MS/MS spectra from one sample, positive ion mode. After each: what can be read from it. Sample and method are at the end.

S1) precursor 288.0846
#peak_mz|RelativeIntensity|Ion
56.0500|0.05|C3H6N+
70.0655|0.15|C4H8N+
72.0811|1.00|C4H10N+
73.0844|0.05|
74.0603|0.08|C3H8NO+
84.0446|0.05|C4H6NO+
84.0809|0.15|C5H10N+
86.0966|0.22|C5H12N+
100.0758|0.10|C5H10NO+ (loss of C8H5NaO4)
116.0708|0.11|C5H10NO2+ (loss of C8H5NaO3)
118.0866|0.04|C5H12NO2+ (loss of C8H3NaO3)
126.0917|0.17|C7H12NO+ (loss of C6H3NaO4)
127.0393|0.05|C6H7O3+ (loss of C7H8NNaO2)
129.1025|0.04|
130.0866|0.07|C6H12NO2+ (loss of C7H3NaO3)
140.0711|0.06|C7H10NO2+ (loss of C6H5NaO3)
144.1023|0.06|
145.0975|0.20|
157.1335|0.04|
159.0765|0.05|
171.1494|0.54|
172.1527|0.05|
173.0924|0.15|
174.0390|0.15|
189.1238|0.10|
199.1447|0.20|
211.1082|0.10|
241.1183|0.06|
244.0971|0.11|
269.1129|0.07|
269.1497|0.13|
270.0765|0.09|
270.1538|0.05|
271.1653|0.04|
272.1606|0.05|
288.0851|0.30|C13H15NNaO5+ (precursor)
Result: Tentative composition C13H15NNaO5+. The call may need more than this one scan. (p = 0.54). Retention 0.4 min.

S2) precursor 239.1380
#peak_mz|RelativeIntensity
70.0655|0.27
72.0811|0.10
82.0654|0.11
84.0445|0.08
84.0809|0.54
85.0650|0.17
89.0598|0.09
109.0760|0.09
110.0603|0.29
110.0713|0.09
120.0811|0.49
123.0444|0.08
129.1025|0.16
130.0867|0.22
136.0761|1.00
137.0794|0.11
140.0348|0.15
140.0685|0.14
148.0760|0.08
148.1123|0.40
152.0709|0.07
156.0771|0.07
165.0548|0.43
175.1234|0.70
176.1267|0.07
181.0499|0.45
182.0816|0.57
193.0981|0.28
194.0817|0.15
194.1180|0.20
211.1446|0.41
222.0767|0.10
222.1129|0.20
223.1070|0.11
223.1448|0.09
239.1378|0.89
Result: Neutral losses: NH3 to 222.1129. By mass alone: 152.0709 C8H10NO2+, 148.1123 C10H14N+, 140.0348 C6H6NO3+, 136.0761 C8H10NO+, 130.0867 C6H12NO2+, 129.1025 C6H13N2O+, 123.0444 C7H7O2+, 120.0811 C8H10N+, 110.0603 C6H8NO+, 109.0760 C6H9N2+, 89.0598 C4H9O2+, 85.0650 C5H9O+, 84.0809 C5H10N+, 84.0445 C4H6NO+, 82.0654 C5H8N+, 72.0811 C4H10N+, 70.0655 C4H8N+. Possible markers: 136.0761 (tyrosine immonium), 120.0811 (phenylalanine immonium), 84.0809 (lysine or pipecolate immonium). No formula scored well. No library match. Retention 0.4 min.

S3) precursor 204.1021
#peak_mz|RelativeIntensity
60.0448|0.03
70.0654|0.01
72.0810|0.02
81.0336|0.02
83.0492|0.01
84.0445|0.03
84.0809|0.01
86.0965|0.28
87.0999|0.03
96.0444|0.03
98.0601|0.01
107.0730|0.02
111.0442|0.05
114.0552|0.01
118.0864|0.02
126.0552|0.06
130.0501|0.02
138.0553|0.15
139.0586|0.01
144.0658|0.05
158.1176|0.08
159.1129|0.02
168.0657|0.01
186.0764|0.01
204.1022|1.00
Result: Tentative composition C12H14NO2+. Retention 0.4 min.

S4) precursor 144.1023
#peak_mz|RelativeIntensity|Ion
55.0547|0.02|C4H7+ (loss of C3H7NO2)
57.0340|0.06|C3H5O+ (loss of C4H9NO)
69.0338|0.03|C4H5O+ (loss of C3H9NO)
70.0655|0.09|C4H8N+ (loss of C3H6O2)
71.0494|0.02|C4H7O+ (loss of C3H7NO)
72.0811|0.08|C4H10N+ (loss of C3H4O2)
81.0701|0.10|C6H9+ (loss of CH5NO2)
84.0445|0.04|C4H6NO+ (loss of C3H8O)
84.0809|0.02|C5H10N+ (loss of C2H4O2)
84.9598|0.30|
85.0285|0.03|C4H5O2+ (loss of C3H9N)
85.0649|0.02|C5H9O+ (loss of C2H5NO)
86.0602|0.06|C4H8NO+ (loss of C3H6O)
86.0966|0.05|C5H12N+ (loss of C2H2O2)
90.0550|0.17|C3H8NO2+ (loss of C4H6)
98.0601|0.41|C5H8NO+ (loss of C2H6O)
98.0965|0.04|C6H12N+ (loss of CH2O2)
99.0442|0.05|C5H7O2+ (loss of C2H7N)
99.0635|0.02|
100.0758|0.06|C5H10NO+ (loss of C2H4O)
100.1121|0.17|C6H14N+ (loss of CO2)
102.9704|0.05|
109.0650|0.05|C7H9O+ (loss of H2O + NH3)
113.0294|0.02|
114.1154|0.08|
121.9664|0.06|
122.0195|0.06|
126.0375|0.02|
126.0553|0.02|
126.0917|0.11|C7H12NO+ (loss of H2O)
127.0756|0.04|C7H11O2+ (loss of NH3)
128.0709|0.02|C6H10NO2+ (loss of CH4)
128.1073|0.02|
144.1022|1.00|C7H14NO2+ (precursor)
Result: Tentative composition C7H14NO2+. (p = 0.88). Retention 0.5 min.

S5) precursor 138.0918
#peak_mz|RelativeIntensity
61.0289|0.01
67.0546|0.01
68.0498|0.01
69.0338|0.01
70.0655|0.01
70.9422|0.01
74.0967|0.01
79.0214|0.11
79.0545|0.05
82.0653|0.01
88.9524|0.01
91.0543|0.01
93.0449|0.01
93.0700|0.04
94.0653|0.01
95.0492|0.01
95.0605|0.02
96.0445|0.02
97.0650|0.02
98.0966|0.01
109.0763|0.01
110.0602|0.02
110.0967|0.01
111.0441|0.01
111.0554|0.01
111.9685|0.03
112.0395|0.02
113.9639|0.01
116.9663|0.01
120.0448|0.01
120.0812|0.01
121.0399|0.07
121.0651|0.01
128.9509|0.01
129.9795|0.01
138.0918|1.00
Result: Tentative composition C8H12NO+. A better scan would help confirm this. Retention 0.5 min.

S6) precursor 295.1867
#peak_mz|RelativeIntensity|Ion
60.0449|0.11|C2H6NO+
70.0655|0.11|C4H8N+
72.0811|0.24|C4H10N+
84.0446|0.15|C4H6NO+
84.0809|0.35|C5H10N+
85.0398|0.11|C3H5N2O+
86.0966|0.14|C5H12N+
87.0555|0.08|C3H7N2O+
88.0395|0.08|C3H6NO2+
96.0445|0.07|C5H6NO+ (loss of C7H21NO5)
120.0811|0.12|C8H10N+ (loss of C4H17NO6)
121.0287|0.19|C7H5O2+ (loss of C5H22N2O4)
126.0553|0.82|C6H8NO2+ (loss of C6H19NO4)
127.0586|0.07|
129.1025|0.09|C6H13N2O+ (loss of C6H14O5)
130.0502|0.07|C5H8NO3+ (loss of C7H19NO3)
130.0866|0.12|C6H12NO2+ (loss of C6H15NO4)
136.0762|0.31|C8H10NO+ (loss of C4H17NO5)
138.0555|0.28|C7H8NO2+ (loss of C5H19NO4)
144.0659|0.32|C6H10NO3+ (loss of C6H17NO3)
147.0767|0.08|C5H11N2O3+ (loss of C7H16O3)
147.1129|0.08|C6H15N2O2+ (loss of C6H12O4)
151.0756|0.08|C9H11O2+ (loss of C3H16N2O4)
165.0549|0.20|
168.0659|0.10|
175.1445|0.12|C8H19N2O2+ (loss of C4H8O4)
182.0817|0.26|C9H12NO3+ (loss of C3H15NO3)
186.0765|0.38|
204.0871|1.00|
205.0904|0.09|
206.1180|0.23|C12H16NO2+ (loss of H11NO4)
216.0656|0.12|
237.0872|0.06|
250.1288|0.22|C10H20NO6+ (loss of C2H7N)
262.0714|0.08|
277.1911|0.11|
Result: Likely formula C12H23NO6 ([M+NH4]+, ion C12H27N2O6+). Class: Organooxygen compounds. (p = 0.88). Retention 0.5 min.
Ranked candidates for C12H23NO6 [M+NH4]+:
  CCC(C)OC1OC(CO)C(O)C(O)C1NC(C)=O: 0.09
  CCCCOC1OC(CO)C(O)C(O)C1NC(C)=O: 0.09
  tert-Butyl 2-acetamido-2-deoxy-b-glucopyranoside, CC(=O)NC1C(OC(C)(C)C)OC(CO)C(O)C1O: 0.09
  other: 0.73

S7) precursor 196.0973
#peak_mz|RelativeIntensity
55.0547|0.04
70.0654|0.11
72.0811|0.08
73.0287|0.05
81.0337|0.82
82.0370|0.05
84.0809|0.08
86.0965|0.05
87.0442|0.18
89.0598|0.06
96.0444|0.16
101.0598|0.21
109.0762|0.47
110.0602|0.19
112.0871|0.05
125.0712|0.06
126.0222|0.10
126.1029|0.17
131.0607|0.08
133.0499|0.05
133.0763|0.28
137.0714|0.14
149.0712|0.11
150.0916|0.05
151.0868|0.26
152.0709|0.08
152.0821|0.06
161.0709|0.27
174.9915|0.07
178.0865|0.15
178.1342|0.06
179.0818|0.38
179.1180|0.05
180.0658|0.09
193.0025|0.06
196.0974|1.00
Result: Tentative composition C10H14NO3+. Retention 0.4 min.

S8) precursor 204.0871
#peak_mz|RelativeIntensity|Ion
57.0340|0.06|C3H5O+ (loss of C5H9NO4)
60.0448|0.12|C2H6NO+ (loss of C6H8O4)
81.0337|0.04|C5H5O+ (loss of C3H9NO4)
84.0445|0.49|C4H6NO+ (loss of C4H8O4)
86.0965|0.21|C5H12N+ (loss of C3H2O5)
90.0550|0.07|C3H8NO2+ (loss of C5H6O3)
96.0444|0.09|C5H6NO+ (loss of C3H8O4)
98.0602|0.09|C5H8NO+ (loss of C3H6O4)
102.0551|0.21|C4H8NO2+ (loss of C4H6O3)
111.0443|0.04|C6H7O2+ (loss of C2H7NO3)
112.1123|0.06|
126.0553|0.40|C6H8NO2+ (loss of C2H6O3)
130.0502|1.00|C5H8NO3+ (loss of C3H6O2)
131.0536|0.05|
138.0553|0.27|C7H8NO2+ (loss of CH6O3)
140.0710|0.05|C7H10NO2+ (loss of CH2O2 + H2O)
144.0658|0.30|C6H10NO3+ (loss of C2H4O2)
148.0607|0.32|C5H10NO4+ (loss of C3H4O)
158.1176|0.51|
159.1210|0.05|
168.0657|0.06|C8H10NO3+ (loss of 2 H2O)
186.0765|0.09|C8H12NO4+ (loss of H2O)
Result: [M+H]+ of C8H13NO5; a weak lead is 2-(propanoylamino)pentanedioic acid, CCC(=O)NC(CCC(=O)O)C(=O)O or something close to it. (p = 0.59). Retention 0.5 min.
Ranked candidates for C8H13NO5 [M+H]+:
  2-(propanoylamino)pentanedioic acid, CCC(=O)NC(CCC(=O)O)C(=O)O: 0.42
  other: 0.58

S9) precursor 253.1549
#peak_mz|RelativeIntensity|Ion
70.0655|0.04|C4H8N+ (loss of C9H13NO3)
72.0811|0.57|C4H10N+ from *CCCCN
84.0809|0.05|C5H10N+ (loss of C8H11NO3)
120.0811|0.17|C8H10N+ (loss of C5H11NO3)
123.0443|0.25|C7H7O2+ from *Cc1ccc(O)c(O)c1
136.0622|0.05|
136.0761|0.09|C8H10NO+ (loss of C5H11NO2)
137.0462|0.04|
165.0549|0.36|C9H9O3+ from *C(=O)CCc1ccc(O)c(O)c1
182.0816|0.08|C9H12NO3+ from *NC(=O)CCc1ccc(O)c(O)c1
236.0669|0.06|
236.1283|1.00|C13H18NO3+ (loss of NH3)
237.1319|0.15|
253.1548|0.84|C13H21N2O3+ (precursor)
Result: Likely N-(4-aminobutyl)-3-(3,4-dihydroxyphenyl)propanimidic acid, NCCCCNC(=O)CCc1ccc(O)c(O)c1 (C13H20N2O3, [M+H]+). (p = 0.73). Retention 0.5 min.
Ranked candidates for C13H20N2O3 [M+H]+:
  N-(4-aminobutyl)-3-(3,4-dihydroxyphenyl)propanimidic acid, NCCCCNC(=O)CCc1ccc(O)c(O)c1: 0.73
  other: 0.27

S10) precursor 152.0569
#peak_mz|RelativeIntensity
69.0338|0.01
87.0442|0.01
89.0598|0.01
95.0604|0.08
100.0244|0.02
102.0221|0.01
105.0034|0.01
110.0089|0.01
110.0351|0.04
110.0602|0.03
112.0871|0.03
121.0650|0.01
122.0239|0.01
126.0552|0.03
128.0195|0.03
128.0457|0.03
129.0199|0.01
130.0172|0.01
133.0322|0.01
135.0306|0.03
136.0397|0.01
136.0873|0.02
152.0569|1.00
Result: Tentative composition C5H6N5O+. Retention 0.4 min.

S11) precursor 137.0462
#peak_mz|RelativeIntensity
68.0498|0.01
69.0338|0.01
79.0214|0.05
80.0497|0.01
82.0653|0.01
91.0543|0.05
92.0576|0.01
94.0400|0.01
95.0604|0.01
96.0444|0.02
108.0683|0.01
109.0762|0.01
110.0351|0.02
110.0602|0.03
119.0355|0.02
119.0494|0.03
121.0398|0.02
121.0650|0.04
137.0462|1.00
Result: Composition C5H5N4O+; not identified further. Retention 0.4 min.

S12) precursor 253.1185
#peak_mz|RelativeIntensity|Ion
70.0655|0.07|C4H8N+ (loss of C8H9NO4)
72.0811|0.64|C4H10N+ (loss of C8H7NO4)
84.0809|0.09|C5H10N+ (loss of C7H7NO4)
86.0965|0.04|C5H12N+ (loss of C7H5NO4)
110.0602|0.06|C6H8NO+ (loss of C6H9NO3)
110.0714|0.07|
112.0871|0.07|
120.0810|0.62|C8H10N+ (loss of C4H7NO4)
121.0843|0.06|
123.0442|0.25|C7H7O2+ (loss of C5H10N2O2)
136.0622|0.36|
136.0761|0.32|C8H10NO+ (loss of C4H7NO3)
137.0462|0.20|
137.0655|0.07|
165.0548|0.45|C9H9O3+ (loss of C3H8N2O)
166.0580|0.05|
182.0816|0.33|C9H12NO3+ (loss of C3H5NO)
195.1134|0.06|C10H15N2O2+ (loss of C2H2O2)
208.0972|0.06|C11H14NO3+ (loss of CH3NO)
236.0925|0.05|C12H14NO4+ (loss of NH3)
236.1282|1.00|
237.1320|0.16|
253.1180|0.21|C12H17N2O4+ (precursor)
Result: Likely formula C12H16N2O4 ([M+H]+, ion C12H17N2O4+). (p = 0.96). Retention 0.4 min.
Ranked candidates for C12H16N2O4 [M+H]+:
  CC(N)C(=O)NC(Cc1ccc(O)cc1)C(=O)O: 0.48
  CNCC(=O)NC(Cc1ccc(O)cc1)C(=O)O: 0.08
  H-Beta-Ala-Tyr-OH, NCCC(=O)NC(Cc1ccc(O)cc1)C(=O)O: 0.05
  other: 0.39

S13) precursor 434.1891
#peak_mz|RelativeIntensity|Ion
58.0656|0.02|C3H8N+
70.0655|0.08|C4H8N+
72.0811|0.19|C4H10N+
84.0809|0.06|C5H10N+
86.0965|0.03|C5H12N+
110.0965|0.02|C7H12N+
112.0395|0.04|C5H6NO2+
112.1122|0.04|C7H14N+
127.0868|0.12|C6H11N2O+
129.1025|0.02|C6H13N2O+
129.1387|0.02|C7H17N2+
132.1023|0.02|C6H14NO2+
137.0462|0.02|
151.0867|0.03|C8H11N2O+
159.0587|0.02|C6H11N2OS+
169.0973|0.36|C8H13N2O2+
170.1007|0.03|
183.1133|0.04|C9H15N2O2+
201.0697|0.20|
202.0735|0.02|
215.0849|0.02|C9H15N2O2S+
235.0572|0.03|
240.1707|0.03|C12H22N3O2+ (loss of C5H10N2O2S2)
252.0836|0.02|
257.1972|0.05|C12H25N4O2+ (loss of C5H7NO2S2)
266.0992|0.03|C9H20N3O2S2+ (loss of C8H12N2O2)
272.1431|0.03|C12H22N3O2S+ (loss of C5H10N2O2S)
289.1692|0.02|C12H25N4O2S+ (loss of C5H7NO2S)
304.1151|0.03|C12H22N3O2S2+ (loss of C5H10N2O2)
306.1304|0.04|C12H24N3O2S2+ (loss of C5H8N2O2)
323.1570|0.11|C12H27N4O2S2+ (loss of C5H5NO2)
374.1682|0.03|C15H28N5O2S2+ (loss of C2H4O2)
375.1511|0.02|
392.1787|0.03|C15H30N5O3S2+ (loss of C2H2O)
416.1786|0.07|C17H30N5O3S2+ (loss of H2O)
434.1891|1.00|C17H32N5O4S2+ (precursor)
Result: Likely formula C17H31N5O4S2 ([M+H]+, ion C17H32N5O4S2+). Class: Carboxylic acids and derivatives. (p = 0.86). Retention 0.4 min.

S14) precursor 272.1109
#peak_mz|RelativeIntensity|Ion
70.0655|0.40|C4H8N+
72.0811|0.11|C4H10N+
81.0337|0.04|C5H5O+ (loss of C5H14NNaO5)
84.0446|0.02|C4H6NO+ (loss of C6H13NaO5)
84.0809|0.12|C5H10N+ (loss of C5H9NaO6)
85.0285|0.03|C4H5O2+ (loss of C6H14NNaO4)
86.0966|0.09|C5H12N+ (loss of C5H7NaO6)
98.0602|0.02|C5H8NO+ (loss of C5H11NaO5)
110.0715|0.03|
112.0507|0.09|
114.0551|0.03|
116.0708|0.09|C5H10NO2+ (loss of C5H9NaO4)
120.0810|0.02|C8H10N+ (loss of C2H9NaO6)
126.0918|0.03|C7H12NO+ (loss of C3H7NaO5)
127.0393|0.17|C6H7O3+ (loss of C4H12NNaO3)
127.0869|0.39|
128.0427|0.03|
128.0709|0.04|C6H10NO2+ (loss of C4H9NaO4)
128.0903|0.03|
129.1024|0.04|
130.0503|0.02|C5H8NO3+ (loss of C5H11NaO3)
130.0867|0.14|C6H12NO2+ (loss of C4H7NaO4)
136.0623|0.07|
136.0760|0.03|C8H10NO+ (loss of C2H9NaO5)
140.0822|0.02|
142.0502|0.03|C6H8NO3+ (loss of C4H11NaO3)
155.0817|0.19|
173.0925|0.04|
175.1196|0.04|
181.0500|0.02|C9H9O4+ (loss of CH10NNaO2)
212.1030|0.05|
215.1392|0.08|
226.1188|0.02|
227.1391|0.02|
255.1341|0.04|
272.1108|1.00|C10H19NNaO6+ (precursor)
Result: Tentative composition C10H19NNaO6+. Another ion of the same compound would help confirm this. (p = 0.71). Retention 0.5 min.

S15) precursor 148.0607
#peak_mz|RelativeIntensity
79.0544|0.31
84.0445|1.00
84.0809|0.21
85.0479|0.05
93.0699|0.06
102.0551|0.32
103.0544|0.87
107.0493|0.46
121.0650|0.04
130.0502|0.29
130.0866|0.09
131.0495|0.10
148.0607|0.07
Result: Composition C5H10NO4+; not identified further. May be an in-source fragment. Retention 0.5 min.

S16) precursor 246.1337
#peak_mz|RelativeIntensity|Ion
60.0561|0.12|
70.0654|0.90|C4H8N+ (loss of C7H12O5)
71.0494|0.10|C4H7O+ (loss of C7H13NO4)
72.0811|0.76|C4H10N+ (loss of C7H10O5)
84.0445|0.33|C4H6NO+ (loss of C7H14O4)
84.0809|0.16|C5H10N+ (loss of C6H10O5)
86.0965|1.00|C5H12N+ (loss of C6H8O5)
99.0442|0.09|C5H7O2+ (loss of C6H13NO3)
101.0711|0.11|
102.0551|0.11|C4H8NO2+ (loss of C7H12O3)
112.0759|0.11|C6H10NO+ (loss of C5H10O4)
112.0871|0.16|
113.0711|0.13|
115.0868|0.35|
116.0708|0.37|C5H10NO2+ (loss of C6H10O3)
118.0864|0.48|C5H12NO2+ (loss of C6H8O3)
129.0660|0.11|
129.1025|0.18|
130.0502|0.08|C5H8NO3+ (loss of C6H12O2)
131.0580|0.11|
132.1022|0.09|C6H14NO2+ (loss of C5H6O3)
158.0922|0.64|
159.0958|0.08|
175.1081|0.11|
175.1192|0.48|
182.1179|0.13|C10H16NO2+ (loss of CH2O2 + H2O)
183.1132|0.67|
185.1288|0.22|
186.1129|0.55|C9H16NO3+ (loss of C2H4O2)
187.1163|0.09|
200.1286|0.55|C10H18NO3+ (loss of CH2O2)
228.1231|0.37|C11H18NO4+ (loss of H2O)
228.1344|0.45|
229.1182|0.42|
229.1365|0.11|
246.1338|0.29|C11H20NO5+ (precursor)
Result: Likely formula C11H19NO5 ([M+H]+, ion C11H20NO5+). Class: Carboxylic acids and derivatives. (p = 0.80). Retention 0.4 min.
